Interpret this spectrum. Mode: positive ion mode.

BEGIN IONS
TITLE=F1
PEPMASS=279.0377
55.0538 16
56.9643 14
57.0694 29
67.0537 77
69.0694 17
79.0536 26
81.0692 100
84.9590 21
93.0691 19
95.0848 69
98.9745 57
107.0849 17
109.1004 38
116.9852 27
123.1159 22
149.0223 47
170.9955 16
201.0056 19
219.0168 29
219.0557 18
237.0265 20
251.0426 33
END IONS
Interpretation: Losses from the precursor: CO to 251.0426, C2H4O2 to 219.0168, C6H10O5 to 116.9852, C6H12O6 to 98.9745. Small ions: 69.0694 C5H9+, 67.0537 C5H7+, 57.0694 C4H9+, 55.0538 C4H7+. Retention 99 s.

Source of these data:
Organism: Homo sapiens
Mass spectrometer: Orbitrap Fusion Lumos
Extract: cold ethanol protein precipitation
Method: C18 HSS T3, positive mode
Group: suite 3 material B
Material: plasma (NIST RM 8231 suite)
Data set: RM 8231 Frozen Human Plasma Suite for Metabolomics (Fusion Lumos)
